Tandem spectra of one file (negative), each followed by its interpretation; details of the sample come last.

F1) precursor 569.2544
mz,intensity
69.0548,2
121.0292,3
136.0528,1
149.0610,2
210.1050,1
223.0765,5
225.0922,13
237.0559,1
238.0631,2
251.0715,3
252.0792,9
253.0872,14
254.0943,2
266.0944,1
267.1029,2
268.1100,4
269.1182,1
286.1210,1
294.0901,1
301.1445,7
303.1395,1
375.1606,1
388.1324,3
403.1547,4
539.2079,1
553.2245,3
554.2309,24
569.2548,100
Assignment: Ion C35H37O7-, likely [M-H]- of C35H38O7; structure open. CE 27.5.
Peak formulas, by exact mass: 569.2548 = C35H37O7- precursor; 554.2309 = C34H34O7-•; 553.2245 = C34H33O7- (loss of CH4); 539.2079 = C33H31O7- (loss of C2H6); 403.1547 = C25H23O5-; 388.1324 = C24H20O5-•; 375.1606 = C24H23O4-; 303.1395 = C21H19O2-; 301.1445 = C18H21O4-; 269.1182 = C17H17O3-; 268.1100 = C17H16O3-•; 267.1029 = C17H15O3-; 253.0872 = C16H13O3-; 252.0792 = C16H12O3-•; 251.0715 = C16H11O3-; 237.0559 = C15H9O3-; 225.0922 = C15H13O2-; 223.0765 = C15H11O2-; 149.0610 = C9H9O2-; 121.0292 = C7H5O2-

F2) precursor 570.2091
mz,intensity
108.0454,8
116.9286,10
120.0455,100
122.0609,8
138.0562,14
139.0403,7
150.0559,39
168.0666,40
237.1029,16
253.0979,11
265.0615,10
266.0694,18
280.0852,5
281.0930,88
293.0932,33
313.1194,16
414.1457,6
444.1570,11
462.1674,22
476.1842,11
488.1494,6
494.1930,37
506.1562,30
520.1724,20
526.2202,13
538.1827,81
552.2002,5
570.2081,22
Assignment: Mass differences fit CH4O to 538.1827, CO2 to 526.2202. Formula candidates: C28H32N3O10-, score 0.54. Top candidate: [M-H]- of C28H33N3O10. Assuming C28H32N3O10-: peaks explained: 552.2002 C28H30N3O9-, 538.1827 C27H28N3O9-, 526.2202 C27H32N3O8-, 520.1724 C27H26N3O8-, 506.1562 C26H24N3O8-, 494.1930 C26H28N3O7-, 476.1842 C26H26N3O6-, 462.1674 C25H24N3O6-, 444.1570 C25H22N3O5-, 313.1194 C17H17N2O4-, 293.0932 C17H13N2O3-, 281.0930 C16H13N2O3-, 265.0615 C15H9N2O3-, 253.0979 C15H13N2O2-, 237.1029 C15H13N2O-, 168.0666 C8H10NO3-, 150.0559 C8H8NO2-, 139.0403 C7H7O3-, 138.0562 C7H8NO2-, 122.0609 C7H8NO-, 120.0455 C7H6NO-, 108.0454 C6H6NO-. CE 27.5.

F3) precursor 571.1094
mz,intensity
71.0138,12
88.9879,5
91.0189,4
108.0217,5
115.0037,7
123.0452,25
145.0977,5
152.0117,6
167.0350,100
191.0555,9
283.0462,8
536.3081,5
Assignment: Tentative composition C27H23O14-. CE 27.5.
Peak formulas, by exact mass: 283.0462 = C12H11O8-; 191.0555 = C7H11O6-; 167.0350 = C8H7O4-; 123.0452 = C7H7O2-; 115.0037 = C4H3O4-; 88.9879 = C2HO4-; 71.0138 = C3H3O2-

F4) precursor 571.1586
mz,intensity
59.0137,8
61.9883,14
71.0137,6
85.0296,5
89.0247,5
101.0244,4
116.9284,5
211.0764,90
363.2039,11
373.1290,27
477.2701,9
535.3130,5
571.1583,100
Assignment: Tentative composition C26H32ClO12-. CE 27.5.
Peak formulas, by exact mass: 571.1583 = C26H32ClO12- precursor; 373.1290 = C20H21O7-; 211.0764 = C14H11O2-; 101.0244 = C4H5O3-; 89.0247 = C3H5O3-; 85.0296 = C4H5O2-; 71.0137 = C3H3O2-; 59.0137 = C2H3O2-

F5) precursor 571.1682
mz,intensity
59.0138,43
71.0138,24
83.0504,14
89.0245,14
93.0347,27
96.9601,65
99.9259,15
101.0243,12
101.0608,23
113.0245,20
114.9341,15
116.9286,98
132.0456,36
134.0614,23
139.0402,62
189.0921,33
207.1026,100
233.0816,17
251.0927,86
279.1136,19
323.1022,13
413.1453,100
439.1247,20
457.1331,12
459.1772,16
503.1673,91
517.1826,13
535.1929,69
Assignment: Mass differences fit HCl to 535.1929, C5H8O4 to 439.1247. By mass alone: 139.0402 C7H7O3-, 113.0245 C5H5O3-, 101.0608 C5H9O2-, 101.0243 C4H5O3-, 93.0347 C6H5O-, 89.0245 C3H5O3-, 83.0504 C5H7O-, 71.0138 C3H3O2-, 59.0138 C2H3O2-. CE 27.5.

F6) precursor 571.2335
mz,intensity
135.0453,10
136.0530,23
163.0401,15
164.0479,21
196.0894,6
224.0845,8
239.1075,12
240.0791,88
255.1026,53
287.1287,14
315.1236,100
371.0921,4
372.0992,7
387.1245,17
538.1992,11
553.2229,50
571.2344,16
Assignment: Tentative composition C34H35O8-. CE 27.5.
Peak formulas, by exact mass: 571.2344 = C34H35O8- precursor; 553.2229 = C34H33O7- (loss of H2O); 538.1992 = C33H30O7-•; 387.1245 = C24H19O5-; 371.0921 = C23H15O5-; 315.1236 = C18H19O5-; 287.1287 = C17H19O4-; 255.1026 = C16H15O3-; 240.0791 = C15H12O3-•; 239.1075 = C16H15O2-; 164.0479 = C9H8O3-•; 163.0401 = C9H7O3-; 136.0530 = C8H8O2-•; 135.0453 = C8H7O2-

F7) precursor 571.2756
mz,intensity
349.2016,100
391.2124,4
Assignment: Ion C28H43O12-, likely [M+CH3COO]- of C26H40O10; structure open. CE 27.5.
Peak formulas, by exact mass: 391.2124 = C22H31O6-; 349.2016 = C20H29O5-

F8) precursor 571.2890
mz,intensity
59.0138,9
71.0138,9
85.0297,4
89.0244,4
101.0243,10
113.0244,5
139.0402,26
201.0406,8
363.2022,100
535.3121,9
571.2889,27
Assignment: By mass alone: 139.0402 C7H7O3-, 101.0243 C4H5O3-, 71.0138 C3H3O2-, 59.0138 C2H3O2-. CE 27.5.

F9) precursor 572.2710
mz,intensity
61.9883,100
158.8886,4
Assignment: Formula candidates: C27H42NO12-, score 0.81. CE 27.5.

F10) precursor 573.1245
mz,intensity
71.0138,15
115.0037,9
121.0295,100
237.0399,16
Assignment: By mass alone: 115.0037 C4H3O4-, 71.0138 C3H3O2-. CE 27.5.

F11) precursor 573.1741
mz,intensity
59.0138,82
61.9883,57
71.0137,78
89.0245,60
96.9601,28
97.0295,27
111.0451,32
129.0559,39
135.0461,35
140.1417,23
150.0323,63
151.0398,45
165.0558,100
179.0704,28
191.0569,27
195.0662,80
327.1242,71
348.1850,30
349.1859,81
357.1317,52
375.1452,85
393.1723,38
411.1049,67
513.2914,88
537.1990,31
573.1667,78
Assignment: Mass differences fit HCl to 537.1990. By mass alone: 129.0559 C6H9O3-, 111.0451 C6H7O2-, 97.0295 C5H5O2-, 89.0245 C3H5O3-, 71.0137 C3H3O2-, 59.0138 C2H3O2-. CE 27.5.

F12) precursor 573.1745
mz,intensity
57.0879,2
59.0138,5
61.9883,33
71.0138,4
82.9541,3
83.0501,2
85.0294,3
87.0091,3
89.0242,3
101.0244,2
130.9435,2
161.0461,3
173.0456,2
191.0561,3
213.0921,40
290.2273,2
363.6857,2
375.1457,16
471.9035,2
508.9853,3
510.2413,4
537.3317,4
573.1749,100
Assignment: By mass alone: 173.0456 C7H9O5-, 89.0242 C3H5O3-, 87.0091 C3H3O3-, 85.0294 C4H5O2-, 71.0138 C3H3O2-, 59.0138 C2H3O2-. CE 27.5.

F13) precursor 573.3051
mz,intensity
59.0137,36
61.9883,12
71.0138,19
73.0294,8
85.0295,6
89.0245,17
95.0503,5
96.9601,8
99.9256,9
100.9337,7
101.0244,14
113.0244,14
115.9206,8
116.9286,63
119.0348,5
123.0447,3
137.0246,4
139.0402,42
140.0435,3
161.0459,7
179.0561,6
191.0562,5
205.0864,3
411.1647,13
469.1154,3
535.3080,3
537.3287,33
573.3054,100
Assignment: Tentative composition C26H50ClO11-. CE 27.5.
Peak formulas, by exact mass: 573.3054 = C26H50ClO11- precursor; 537.3287 = C26H49O11- (loss of HCl); 205.0864 = C12H13O3-; 191.0562 = C7H11O6-; 179.0561 = C6H11O6-; 161.0459 = C6H9O5-; 139.0402 = C7H7O3-; 137.0246 = C7H5O3-; 123.0447 = C7H7O2-; 119.0348 = C4H7O4-; 113.0244 = C5H5O3-; 101.0244 = C4H5O3-; 95.0503 = C6H7O-; 89.0245 = C3H5O3-; 85.0295 = C4H5O2-; 73.0294 = C3H5O2-; 71.0138 = C3H3O2-; 59.0137 = C2H3O2-

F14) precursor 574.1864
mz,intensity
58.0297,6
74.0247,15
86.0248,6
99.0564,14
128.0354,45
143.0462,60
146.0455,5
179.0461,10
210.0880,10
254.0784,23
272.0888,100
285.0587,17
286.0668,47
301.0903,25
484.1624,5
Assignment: Tentative composition C27H32N3O9S-. CE 27.5.
Peak formulas, by exact mass: 484.1624 = C25H26NO9- (loss of C2H6N2S); 301.0903 = C17H17O3S-; 285.0587 = C16H13O3S-; 272.0888 = C10H14N3O6-; 254.0784 = C10H12N3O5-; 210.0880 = C9H12N3O3-; 179.0461 = C8H7N2O3-; 146.0455 = C5H8NO4-; 143.0462 = C5H7N2O3-; 128.0354 = C5H6NO3-; 99.0564 = C4H7N2O-; 86.0248 = C3H4NO2-; 74.0247 = C2H4NO2-; 58.0297 = C2H4NO-

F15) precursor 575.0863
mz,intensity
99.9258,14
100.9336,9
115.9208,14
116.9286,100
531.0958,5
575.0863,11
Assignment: Likely inorganic or metal-containing ion. CE 27.5.

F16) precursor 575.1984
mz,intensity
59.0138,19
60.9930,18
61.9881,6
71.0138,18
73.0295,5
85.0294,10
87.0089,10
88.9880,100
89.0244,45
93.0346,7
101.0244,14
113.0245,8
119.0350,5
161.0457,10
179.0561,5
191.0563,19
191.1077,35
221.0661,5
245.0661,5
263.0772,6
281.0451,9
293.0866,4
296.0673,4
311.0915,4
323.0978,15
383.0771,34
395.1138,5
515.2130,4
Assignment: Tentative composition C25H35O15-. CE 27.5.
Peak formulas, by exact mass: 395.1138 = C22H19O7-; 323.0978 = C12H19O10-; 281.0451 = C16H9O5-; 263.0772 = C10H15O8-; 245.0661 = C10H13O7-; 221.0661 = C8H13O7-; 191.1077 = C12H15O2-; 191.0563 = C7H11O6-; 179.0561 = C6H11O6-; 161.0457 = C6H9O5-; 119.0350 = C4H7O4-; 113.0245 = C5H5O3-; 101.0244 = C4H5O3-; 93.0346 = C6H5O-; 89.0244 = C3H5O3-; 88.9880 = C2HO4-; 87.0089 = C3H3O3-; 85.0294 = C4H5O2-; 73.0295 = C3H5O2-; 71.0138 = C3H3O2-; 60.9930 = CHO3-; 59.0138 = C2H3O2-

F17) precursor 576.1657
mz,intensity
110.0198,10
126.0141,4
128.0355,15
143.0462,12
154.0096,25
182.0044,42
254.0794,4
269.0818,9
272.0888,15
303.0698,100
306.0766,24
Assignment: Ion C26H30N3O10S-, likely [M-H]- of C26H31N3O10S; structure open. CE 27.5.
Peak formulas, by exact mass: 303.0698 = C16H15O4S-; 272.0888 = C10H14N3O6-; 182.0044 = C8H6O3S-•; 154.0096 = C7H6O2S-•; 143.0462 = C5H7N2O3-; 128.0355 = C5H6NO3-

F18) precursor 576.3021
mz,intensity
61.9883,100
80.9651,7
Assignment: Formula candidates: C31H46NO7S-, score 0.13. CE 27.5.

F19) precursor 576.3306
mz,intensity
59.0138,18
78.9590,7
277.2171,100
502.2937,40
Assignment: Tentative composition C28H51NO9P-. CE 27.5.
Peak formulas, by exact mass: 502.2937 = C25H45NO7P- (loss of C3H6O2); 277.2171 = C18H29O2-; 78.9590 = O3P-; 59.0138 = C2H3O2-

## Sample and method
Source given for the study: Stemona japonica
Mass spectrometer: Q Exactive
Title: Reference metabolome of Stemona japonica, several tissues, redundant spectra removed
